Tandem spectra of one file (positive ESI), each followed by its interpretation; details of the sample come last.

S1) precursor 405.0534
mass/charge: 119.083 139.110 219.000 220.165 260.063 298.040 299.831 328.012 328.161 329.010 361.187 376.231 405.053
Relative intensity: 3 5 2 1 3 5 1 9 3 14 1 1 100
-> Best ion formula, uncertain: C24H18ClS2+. A better scan would help confirm this. It comes off at 834 s.

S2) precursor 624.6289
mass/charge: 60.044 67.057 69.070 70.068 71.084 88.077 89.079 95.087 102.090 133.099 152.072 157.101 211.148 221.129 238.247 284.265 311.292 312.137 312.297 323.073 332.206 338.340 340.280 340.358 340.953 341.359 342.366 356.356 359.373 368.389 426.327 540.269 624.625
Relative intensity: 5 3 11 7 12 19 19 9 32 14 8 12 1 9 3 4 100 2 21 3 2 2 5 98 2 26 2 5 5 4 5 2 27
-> Ion formula C40H82NO3+; adduct and structure open. A better scan would help confirm this. It comes off at 830 s.

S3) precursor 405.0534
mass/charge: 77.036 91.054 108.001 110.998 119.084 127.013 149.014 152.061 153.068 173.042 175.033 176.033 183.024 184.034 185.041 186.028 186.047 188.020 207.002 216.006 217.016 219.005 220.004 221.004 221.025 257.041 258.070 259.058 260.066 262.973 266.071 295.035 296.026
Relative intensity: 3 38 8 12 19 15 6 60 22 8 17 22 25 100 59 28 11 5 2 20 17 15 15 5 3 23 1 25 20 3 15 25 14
label: - [C7H7+] - - - - - - - [C11H9S+] - - - [C12H8S+•] [C12H9S+] - - - - [C12H8S2+•] - - - - - - - [C18H11S+] [C18H12S+•] - - [C18H12ClS+] -
-> Ion C24H18ClS2+, likely [M]+ of C24H18ClS2; structure open. A better scan would help confirm this. Estimated probability 0.72. It comes off at 834 s.

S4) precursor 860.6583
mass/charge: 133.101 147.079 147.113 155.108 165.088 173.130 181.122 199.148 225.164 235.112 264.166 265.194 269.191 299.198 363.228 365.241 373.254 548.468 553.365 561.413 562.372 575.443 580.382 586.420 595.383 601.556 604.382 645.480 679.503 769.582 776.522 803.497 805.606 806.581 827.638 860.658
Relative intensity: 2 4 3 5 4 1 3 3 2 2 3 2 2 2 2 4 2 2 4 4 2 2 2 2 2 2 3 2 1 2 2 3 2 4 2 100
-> By mass alone: 147.113 C6H15N2O2+, 133.101 C10H13+. No formula scored well. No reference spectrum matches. It comes off at 832 s.

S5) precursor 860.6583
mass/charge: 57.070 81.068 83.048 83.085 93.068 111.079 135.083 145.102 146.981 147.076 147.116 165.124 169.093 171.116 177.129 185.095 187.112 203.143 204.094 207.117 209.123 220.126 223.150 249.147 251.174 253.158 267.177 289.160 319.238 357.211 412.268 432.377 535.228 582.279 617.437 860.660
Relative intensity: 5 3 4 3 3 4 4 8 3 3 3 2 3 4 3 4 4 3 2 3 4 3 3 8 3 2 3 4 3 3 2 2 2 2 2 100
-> By mass alone: 171.116 C13H15+, 147.076 C5H11N2O3+, 145.102 C11H13+, 83.085 C6H11+, 57.070 C4H9+. No formula scored well. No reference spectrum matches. It comes off at 831 s.

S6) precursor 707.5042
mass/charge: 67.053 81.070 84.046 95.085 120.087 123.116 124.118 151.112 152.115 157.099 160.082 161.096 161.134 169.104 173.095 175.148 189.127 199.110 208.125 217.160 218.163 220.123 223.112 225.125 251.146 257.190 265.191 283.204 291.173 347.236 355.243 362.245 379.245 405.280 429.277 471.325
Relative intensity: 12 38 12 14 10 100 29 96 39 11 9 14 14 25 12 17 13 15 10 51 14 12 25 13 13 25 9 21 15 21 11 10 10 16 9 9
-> By mass alone: 151.112 C10H15O+, 123.116 C9H15+, 95.085 C7H11+, 81.070 C6H9+, 67.053 C5H7+. No formula scored well. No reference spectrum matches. It comes off at 831 s.

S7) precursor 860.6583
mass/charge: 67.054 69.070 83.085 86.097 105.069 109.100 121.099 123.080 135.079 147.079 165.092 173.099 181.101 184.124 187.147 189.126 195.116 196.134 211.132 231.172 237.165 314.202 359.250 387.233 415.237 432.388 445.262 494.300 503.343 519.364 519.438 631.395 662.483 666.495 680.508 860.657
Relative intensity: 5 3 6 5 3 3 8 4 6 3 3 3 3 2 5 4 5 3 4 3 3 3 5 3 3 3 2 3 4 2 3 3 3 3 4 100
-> By mass alone: 109.100 C8H13+, 105.069 C8H9+, 86.097 C5H12N+, 83.085 C6H11+, 69.070 C5H9+, 67.054 C5H7+. No formula scored well. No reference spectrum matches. It comes off at 834 s.

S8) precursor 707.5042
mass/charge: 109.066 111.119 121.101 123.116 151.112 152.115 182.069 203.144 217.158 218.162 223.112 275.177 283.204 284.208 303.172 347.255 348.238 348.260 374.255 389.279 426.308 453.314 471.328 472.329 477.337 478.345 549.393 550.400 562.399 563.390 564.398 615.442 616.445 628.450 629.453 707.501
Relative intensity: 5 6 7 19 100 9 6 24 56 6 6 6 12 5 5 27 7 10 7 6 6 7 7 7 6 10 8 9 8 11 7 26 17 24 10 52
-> By mass alone: 151.112 C10H15O+, 123.116 C9H15+, 121.101 C9H13+. No formula scored well. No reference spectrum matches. It comes off at 835 s.

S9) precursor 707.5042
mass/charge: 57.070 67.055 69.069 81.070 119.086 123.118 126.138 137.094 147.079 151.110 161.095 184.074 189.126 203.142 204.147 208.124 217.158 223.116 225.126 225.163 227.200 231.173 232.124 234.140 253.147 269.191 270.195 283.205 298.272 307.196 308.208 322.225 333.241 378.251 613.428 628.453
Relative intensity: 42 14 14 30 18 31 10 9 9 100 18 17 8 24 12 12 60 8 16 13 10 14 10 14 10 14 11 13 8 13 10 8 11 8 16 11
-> By mass alone: 119.086 C9H11+, 81.070 C6H9+, 69.069 C5H9+, 67.055 C5H7+, 57.070 C4H9+. No formula scored well. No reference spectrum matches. It comes off at 829 s.

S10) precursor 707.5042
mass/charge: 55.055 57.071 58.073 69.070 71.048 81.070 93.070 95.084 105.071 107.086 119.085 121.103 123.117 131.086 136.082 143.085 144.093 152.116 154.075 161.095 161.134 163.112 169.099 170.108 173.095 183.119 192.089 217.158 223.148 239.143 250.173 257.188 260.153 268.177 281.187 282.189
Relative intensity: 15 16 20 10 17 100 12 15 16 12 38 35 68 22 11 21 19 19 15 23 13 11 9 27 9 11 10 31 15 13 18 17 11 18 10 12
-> By mass alone: 163.112 C11H15O+, 143.085 C11H11+, 123.117 C9H15+, 119.085 C9H11+, 107.086 C8H11+, 93.070 C7H9+, 81.070 C6H9+, 69.070 C5H9+, 55.055 C4H7+. No formula scored well. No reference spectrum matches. It comes off at 829 s.

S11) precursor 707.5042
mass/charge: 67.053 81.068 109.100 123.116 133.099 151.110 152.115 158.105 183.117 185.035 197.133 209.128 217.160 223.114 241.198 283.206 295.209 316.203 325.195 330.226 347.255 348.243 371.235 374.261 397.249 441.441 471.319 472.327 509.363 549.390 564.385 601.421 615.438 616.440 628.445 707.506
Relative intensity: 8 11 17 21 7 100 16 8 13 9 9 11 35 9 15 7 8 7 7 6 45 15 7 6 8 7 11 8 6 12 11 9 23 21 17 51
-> Mass differences fit C3H9NO2 to 616.440. By mass alone: 123.116 C9H15+. No formula scored well. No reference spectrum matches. It comes off at 830 s.

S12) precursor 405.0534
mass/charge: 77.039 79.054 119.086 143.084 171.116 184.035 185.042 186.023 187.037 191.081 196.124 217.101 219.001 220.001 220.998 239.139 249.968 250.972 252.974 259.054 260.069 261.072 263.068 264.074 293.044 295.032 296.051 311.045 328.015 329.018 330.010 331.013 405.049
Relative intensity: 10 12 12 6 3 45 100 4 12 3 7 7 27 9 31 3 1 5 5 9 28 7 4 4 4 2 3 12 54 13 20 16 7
label: [C6H5+] [C6H7+] [C9H11+] - - [C12H8S+•] [C12H9S+] - - - - [C17H13+] - - - - - - - - - - - - [C18H13S2+] - - - [C18H13ClS2+•] - - - [C24H18ClS2+ (precursor)]
-> Ion C24H18ClS2+, likely [M]+ of C24H18ClS2; structure open. Estimated probability 0.74. It comes off at 834 s.
Chance of each structure for C24H18ClS2 [M]+: 0.07 (4-chlorophenyl)-phenyl-(4-phenylsulfanylphenyl)sulfanium, Clc1ccc([S+](c2ccccc2)c2ccc(Sc3ccccc3)cc2)cc1 | 0.03 Clc1cc([S+](c2ccccc2)c2ccccc2)ccc1Sc1ccccc1 (in silico) | 0.90 something else

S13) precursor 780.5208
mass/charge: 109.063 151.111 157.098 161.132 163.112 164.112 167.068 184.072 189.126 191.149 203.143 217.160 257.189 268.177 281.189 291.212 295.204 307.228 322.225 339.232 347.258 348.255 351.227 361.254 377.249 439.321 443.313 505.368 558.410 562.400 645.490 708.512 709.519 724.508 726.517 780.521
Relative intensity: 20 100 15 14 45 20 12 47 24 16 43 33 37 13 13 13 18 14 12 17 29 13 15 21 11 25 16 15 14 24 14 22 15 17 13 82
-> By mass alone: 163.112 C11H15O+, 161.132 C12H17+. No formula scored well. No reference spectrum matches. It comes off at 833 s.

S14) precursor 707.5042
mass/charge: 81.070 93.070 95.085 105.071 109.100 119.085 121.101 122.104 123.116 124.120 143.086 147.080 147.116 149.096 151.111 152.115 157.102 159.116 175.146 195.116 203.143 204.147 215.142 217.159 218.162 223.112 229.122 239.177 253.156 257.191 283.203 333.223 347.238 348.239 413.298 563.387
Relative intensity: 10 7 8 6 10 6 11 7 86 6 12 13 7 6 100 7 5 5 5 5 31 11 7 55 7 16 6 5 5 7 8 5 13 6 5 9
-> By mass alone: 149.096 C10H13O+, 147.116 C11H15+, 143.086 C11H11+, 123.116 C9H15+, 121.101 C9H13+, 119.085 C9H11+, 95.085 C7H11+, 93.070 C7H9+, 81.070 C6H9+. Candidate ion formulas, none certain: C36H71N2O11+ (93% of fragment height). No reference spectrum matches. It comes off at 832 s.

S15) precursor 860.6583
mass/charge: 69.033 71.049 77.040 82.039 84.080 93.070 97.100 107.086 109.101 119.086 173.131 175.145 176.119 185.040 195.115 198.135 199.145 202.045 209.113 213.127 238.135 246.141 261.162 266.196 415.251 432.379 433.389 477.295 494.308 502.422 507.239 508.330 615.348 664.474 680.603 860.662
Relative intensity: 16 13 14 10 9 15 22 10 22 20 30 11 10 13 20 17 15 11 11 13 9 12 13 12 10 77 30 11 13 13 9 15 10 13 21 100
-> By mass alone: 119.086 C9H11+, 109.101 C8H13+, 97.100 C7H13+, 93.070 C7H9+, 84.080 C5H10N+, 71.049 C4H7O+. No formula scored well. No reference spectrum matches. It comes off at 831 s.

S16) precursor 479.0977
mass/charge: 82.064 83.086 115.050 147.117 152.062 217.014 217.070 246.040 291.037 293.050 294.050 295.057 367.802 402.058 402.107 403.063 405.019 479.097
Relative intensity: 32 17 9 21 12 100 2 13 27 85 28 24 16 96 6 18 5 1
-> By mass alone: 147.117 C11H15+, 115.050 C4H7N2O2+, 83.086 C6H11+. No formula scored well. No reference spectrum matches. It comes off at 835 s.

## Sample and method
Species: Tunicata
MS platform: 6545 Q-TOF LC/MS
Preparation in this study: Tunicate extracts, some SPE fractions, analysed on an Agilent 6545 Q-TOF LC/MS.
Method: Agilent 6545 Q-TOF LC/MS
Material: tunicate
Title: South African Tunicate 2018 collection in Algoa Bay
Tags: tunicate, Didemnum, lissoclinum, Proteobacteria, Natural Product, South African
